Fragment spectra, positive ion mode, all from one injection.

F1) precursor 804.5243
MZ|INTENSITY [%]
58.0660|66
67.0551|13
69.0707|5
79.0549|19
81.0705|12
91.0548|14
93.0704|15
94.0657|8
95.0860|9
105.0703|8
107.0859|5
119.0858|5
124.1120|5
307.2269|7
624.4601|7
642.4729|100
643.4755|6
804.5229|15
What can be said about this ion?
Precursor loses C6H10O5 to 642.4729. Small ions: 93.0704 C7H9+, 91.0548 C7H7+, 81.0705 C6H9+. CE 27.5.

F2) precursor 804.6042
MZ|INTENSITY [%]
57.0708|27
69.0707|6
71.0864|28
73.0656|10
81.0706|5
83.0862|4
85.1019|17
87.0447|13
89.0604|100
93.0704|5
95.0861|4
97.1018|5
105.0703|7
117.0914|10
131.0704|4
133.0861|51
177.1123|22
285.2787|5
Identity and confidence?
Peaks explained: 133.0861 C6H13O3+, 89.0604 C4H9O2+. Tentatively CCCCCCCCCCCCCCOCCOCCOCCOCCOCCOCCOCCOCCOCCOCCOCCOCCOCCO or a related isomer (C40H82O14, [M+NH4]+). Class: Organooxygen compounds. CE 27.5.
Ranked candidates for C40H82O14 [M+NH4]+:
  CCCCCCCCCCCCCCOCCOCCOCCOCCOCCOCCOCCOCCOCCOCCOCCOCCOCCO 0.50
  something else 0.50

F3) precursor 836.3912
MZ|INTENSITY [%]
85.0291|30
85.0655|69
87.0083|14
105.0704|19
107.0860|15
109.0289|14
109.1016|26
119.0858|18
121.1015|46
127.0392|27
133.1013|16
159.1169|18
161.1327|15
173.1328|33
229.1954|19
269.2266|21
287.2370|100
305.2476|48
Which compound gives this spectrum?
Assigned ions: 305.2476 C20H33O2+, 287.2370 C20H31O+, 85.0655 C5H9O+. Best ion formula, uncertain: C38H62NO19+. CE 27.5.

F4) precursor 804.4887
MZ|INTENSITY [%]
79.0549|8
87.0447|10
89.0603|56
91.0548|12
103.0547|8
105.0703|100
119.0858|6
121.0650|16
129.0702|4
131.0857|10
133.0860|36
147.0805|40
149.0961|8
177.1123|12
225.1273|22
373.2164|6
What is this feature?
Ion C44H70NO12+, likely [M+NH4]+ of C44H66O12; structure open. CE 27.5.

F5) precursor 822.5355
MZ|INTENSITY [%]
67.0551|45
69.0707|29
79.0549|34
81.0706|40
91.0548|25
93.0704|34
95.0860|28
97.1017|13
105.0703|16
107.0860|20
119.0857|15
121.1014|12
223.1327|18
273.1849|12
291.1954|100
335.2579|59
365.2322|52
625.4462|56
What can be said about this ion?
Fragment formulas: 625.4462 C39H61O6+, 365.2322 C21H33O5+, 335.2579 C21H35O3+, 291.1954 C18H27O3+, 81.0706 C6H9+, 67.0551 C5H7+. Ion C45H76NO12+, likely [M+NH4]+ of C45H72O12; structure open. CE 27.5.

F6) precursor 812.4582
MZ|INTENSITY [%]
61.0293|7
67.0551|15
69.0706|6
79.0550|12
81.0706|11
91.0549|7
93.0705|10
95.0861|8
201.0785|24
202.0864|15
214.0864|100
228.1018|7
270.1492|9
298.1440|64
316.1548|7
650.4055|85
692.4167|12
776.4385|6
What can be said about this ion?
Precursor loses C6H10O5 to 650.4055. Small ions: 95.0861 C7H11+, 93.0705 C7H9+, 91.0549 C7H7+. CE 27.5.

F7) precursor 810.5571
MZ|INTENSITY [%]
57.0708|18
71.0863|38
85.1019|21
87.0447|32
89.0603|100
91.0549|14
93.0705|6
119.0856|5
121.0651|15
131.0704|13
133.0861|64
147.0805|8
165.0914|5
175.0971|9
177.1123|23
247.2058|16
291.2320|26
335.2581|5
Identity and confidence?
Fragment formulas: 133.0861 C6H13O3+, 89.0603 C4H9O2+, 87.0447 C4H7O2+, 71.0863 C5H11+. Tentatively CCCCCCCCCc1ccc(OCCOCCOCCOCCOCCOCCOCCOCCOCCOCCOCCOCCOCCO)cc1 or a related isomer (C41H76O14, [M+NH4]+). CE 27.5.
Ranked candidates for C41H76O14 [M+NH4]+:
  CCCCCCCCCc1ccc(OCCOCCOCCOCCOCCOCCOCCOCCOCCOCCOCCOCCOCCO)cc1 0.23
  CCCCCCC(C)(C)c1ccc(OCCOCCOCCOCCOCCOCCOCCOCCOCCOCCOCCOCCOCCO)cc1 0.05
  CCC(C)CCC(CC)c1ccc(OCCOCCOCCOCCOCCOCCOCCOCCOCCOCCOCCOCCOCCO)cc1 0.05
  CCCCCC(C)(CC)c1ccc(OCCOCCOCCOCCOCCOCCOCCOCCOCCOCCOCCOCCOCCO)cc1 0.03
  something else 0.64

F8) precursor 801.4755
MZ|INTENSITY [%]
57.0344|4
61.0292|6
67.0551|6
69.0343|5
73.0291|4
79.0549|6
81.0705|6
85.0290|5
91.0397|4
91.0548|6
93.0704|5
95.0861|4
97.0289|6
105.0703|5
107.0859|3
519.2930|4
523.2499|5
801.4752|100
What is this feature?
Assigned ions: 81.0705 C6H9+, 79.0549 C6H7+, 67.0551 C5H7+. Best ion formula, uncertain: C43H70NaO12+. CE 27.5.

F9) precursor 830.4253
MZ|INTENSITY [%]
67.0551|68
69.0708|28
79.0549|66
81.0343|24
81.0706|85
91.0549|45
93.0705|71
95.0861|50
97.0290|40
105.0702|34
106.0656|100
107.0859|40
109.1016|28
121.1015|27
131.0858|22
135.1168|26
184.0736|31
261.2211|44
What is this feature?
Small ions: 106.0656 C7H8N+, 93.0705 C7H9+, 79.0549 C6H7+. CE 27.5.

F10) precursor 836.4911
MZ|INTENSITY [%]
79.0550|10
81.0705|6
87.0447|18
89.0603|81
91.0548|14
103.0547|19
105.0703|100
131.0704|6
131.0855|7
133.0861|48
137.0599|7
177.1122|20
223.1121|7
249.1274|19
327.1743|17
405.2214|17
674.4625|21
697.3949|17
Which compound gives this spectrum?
Small ions: 133.0861 C6H13O3+, 105.0703 C8H9+, 89.0603 C4H9O2+. Often a marker: 133.0861 (polyethylene glycol unit), 89.0603 (polyethylene glycol unit); isomers are possible. CE 27.5.

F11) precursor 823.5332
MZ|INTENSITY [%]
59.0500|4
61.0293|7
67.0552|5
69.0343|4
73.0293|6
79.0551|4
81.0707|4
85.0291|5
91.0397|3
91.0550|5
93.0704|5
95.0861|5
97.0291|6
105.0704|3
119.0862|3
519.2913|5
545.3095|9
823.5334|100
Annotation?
Assigned ions: 545.3095 C29H46NaO8+, 61.0293 C2H5O2+. Best ion formula, uncertain: C47H76NaO10+. CE 27.5.

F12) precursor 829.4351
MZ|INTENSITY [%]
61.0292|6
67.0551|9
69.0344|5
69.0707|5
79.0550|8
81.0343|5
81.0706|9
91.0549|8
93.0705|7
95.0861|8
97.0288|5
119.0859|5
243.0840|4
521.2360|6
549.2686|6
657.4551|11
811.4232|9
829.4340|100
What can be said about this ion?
Small ions: 95.0861 C7H11+, 93.0705 C7H9+, 91.0549 C7H7+. Often a marker: 91.0549 (benzyl or tropylium); isomers are possible. CE 27.5.

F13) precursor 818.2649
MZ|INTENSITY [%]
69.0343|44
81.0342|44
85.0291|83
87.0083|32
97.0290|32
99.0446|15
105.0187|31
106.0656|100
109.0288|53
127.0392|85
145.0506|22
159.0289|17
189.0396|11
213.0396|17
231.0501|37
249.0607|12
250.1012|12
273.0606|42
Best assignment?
Small ions: 127.0392 C6H7O3+, 106.0656 C7H8N+, 85.0291 C4H5O2+. CE 27.5.

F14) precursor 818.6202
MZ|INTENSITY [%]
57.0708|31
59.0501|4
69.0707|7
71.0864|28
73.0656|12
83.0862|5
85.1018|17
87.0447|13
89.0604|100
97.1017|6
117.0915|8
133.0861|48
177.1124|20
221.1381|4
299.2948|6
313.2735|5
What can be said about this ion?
Fragment formulas: 133.0861 C6H13O3+, 89.0604 C4H9O2+, 71.0864 C5H11+, 57.0708 C4H9+. Tentatively CCCCCCCCCCCCCCCOCCOCCOCCOCCOCCOCCOCCOCCOCCOCCOCCOCCOCCO or a related isomer (C41H84O14, [M+NH4]+). Class: Organooxygen compounds. CE 27.5.
Ranked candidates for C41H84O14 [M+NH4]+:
  CCCCCCCCCCCCCCCOCCOCCOCCOCCOCCOCCOCCOCCOCCOCCOCCOCCOCCO 0.51
  something else 0.49

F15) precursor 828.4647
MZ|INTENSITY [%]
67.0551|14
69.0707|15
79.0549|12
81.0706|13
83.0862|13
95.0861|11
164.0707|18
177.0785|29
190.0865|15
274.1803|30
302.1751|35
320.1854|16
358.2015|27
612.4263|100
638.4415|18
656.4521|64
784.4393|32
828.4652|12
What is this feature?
Small ions: 95.0861 C7H11+, 83.0862 C6H11+. CE 27.5.

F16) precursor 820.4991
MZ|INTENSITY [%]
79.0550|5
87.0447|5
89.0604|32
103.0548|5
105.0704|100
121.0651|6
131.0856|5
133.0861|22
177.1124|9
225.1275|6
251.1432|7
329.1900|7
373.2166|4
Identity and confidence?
Small ions: 133.0861 C6H13O3+, 105.0704 C8H9+, 89.0604 C4H9O2+. Often a marker: 133.0861 (polyethylene glycol unit), 89.0604 (polyethylene glycol unit); isomers are possible. CE 27.5.

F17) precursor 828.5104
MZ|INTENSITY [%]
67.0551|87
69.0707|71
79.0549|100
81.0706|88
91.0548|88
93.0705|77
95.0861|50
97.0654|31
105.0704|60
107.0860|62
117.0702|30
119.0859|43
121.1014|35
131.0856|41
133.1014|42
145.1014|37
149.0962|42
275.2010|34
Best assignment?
Small ions: 93.0705 C7H9+, 91.0548 C7H7+, 81.0706 C6H9+. Often a marker: 91.0548 (benzyl or tropylium); isomers are possible. CE 27.5.

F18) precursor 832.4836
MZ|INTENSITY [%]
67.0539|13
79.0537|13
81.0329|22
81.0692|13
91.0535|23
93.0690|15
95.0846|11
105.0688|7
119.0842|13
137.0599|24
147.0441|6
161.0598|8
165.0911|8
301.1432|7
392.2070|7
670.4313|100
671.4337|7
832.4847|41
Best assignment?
Precursor loses C6H10O5 to 670.4313. CE 27.5.

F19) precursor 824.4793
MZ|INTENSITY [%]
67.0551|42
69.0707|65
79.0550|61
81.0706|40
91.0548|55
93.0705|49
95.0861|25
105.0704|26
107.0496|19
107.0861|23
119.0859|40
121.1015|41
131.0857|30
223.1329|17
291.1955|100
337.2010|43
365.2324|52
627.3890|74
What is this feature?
Assigned ions: 627.3890 C37H55O8+, 365.2324 C21H33O5+, 291.1955 C18H27O3+, 91.0548 C7H7+, 79.0550 C6H7+, 69.0707 C5H9+. Ion C43H70NO14+, likely [M+NH4]+ of C43H66O14; structure open. CE 27.5.

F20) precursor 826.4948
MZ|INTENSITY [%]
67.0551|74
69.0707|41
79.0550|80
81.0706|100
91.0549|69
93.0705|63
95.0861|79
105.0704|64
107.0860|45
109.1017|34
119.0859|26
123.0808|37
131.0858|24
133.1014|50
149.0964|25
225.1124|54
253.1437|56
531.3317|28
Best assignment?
Assigned ions: 81.0706 C6H9+, 79.0550 C6H7+. Ion C43H72NO14+, likely [M+NH4]+ of C43H68O14; structure open. CE 27.5.

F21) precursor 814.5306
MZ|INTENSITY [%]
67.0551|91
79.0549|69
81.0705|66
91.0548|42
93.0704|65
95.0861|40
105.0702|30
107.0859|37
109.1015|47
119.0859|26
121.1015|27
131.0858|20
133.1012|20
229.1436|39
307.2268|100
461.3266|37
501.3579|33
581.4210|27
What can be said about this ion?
Small ions: 109.1015 C8H13+, 93.0704 C7H9+, 81.0705 C6H9+. CE 27.5.

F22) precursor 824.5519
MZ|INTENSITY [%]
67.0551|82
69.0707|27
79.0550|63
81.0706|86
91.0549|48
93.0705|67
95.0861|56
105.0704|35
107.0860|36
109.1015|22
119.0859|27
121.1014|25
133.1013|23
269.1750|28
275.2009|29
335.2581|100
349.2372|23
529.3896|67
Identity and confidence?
Small ions: 95.0861 C7H11+, 93.0705 C7H9+, 91.0549 C7H7+. Often a marker: 91.0549 (benzyl or tropylium); isomers are possible. CE 27.5.

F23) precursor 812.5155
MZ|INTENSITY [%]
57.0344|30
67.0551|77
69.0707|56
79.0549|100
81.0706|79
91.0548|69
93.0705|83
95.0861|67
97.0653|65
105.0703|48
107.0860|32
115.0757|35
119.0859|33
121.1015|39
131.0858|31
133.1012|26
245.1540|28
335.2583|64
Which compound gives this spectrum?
Small ions: 93.0705 C7H9+, 91.0548 C7H7+, 81.0706 C6H9+. Often a marker: 91.0548 (benzyl or tropylium); isomers are possible. CE 27.5.

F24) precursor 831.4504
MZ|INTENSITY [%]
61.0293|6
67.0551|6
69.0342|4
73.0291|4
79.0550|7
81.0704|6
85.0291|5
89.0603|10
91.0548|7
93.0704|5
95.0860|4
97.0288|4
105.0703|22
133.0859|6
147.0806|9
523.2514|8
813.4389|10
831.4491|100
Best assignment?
Fragments: 147.0806 C10H11O+, 105.0703 C8H9+, 89.0603 C4H9O2+. Best ion formula, uncertain: C43H68NaO14+. CE 27.5.

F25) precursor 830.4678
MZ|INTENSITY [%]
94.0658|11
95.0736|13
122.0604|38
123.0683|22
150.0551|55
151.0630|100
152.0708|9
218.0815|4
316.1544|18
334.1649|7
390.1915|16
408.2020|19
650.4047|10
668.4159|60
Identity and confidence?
Precursor loses C6H10O5 to 668.4159. Small ions: 152.0708 C8H10NO2+, 122.0604 C7H8NO+, 94.0658 C6H8N+. CE 27.5.

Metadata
Source given for the study: Adiantum capillus-veneris
Instrument: Q Exactive
Study: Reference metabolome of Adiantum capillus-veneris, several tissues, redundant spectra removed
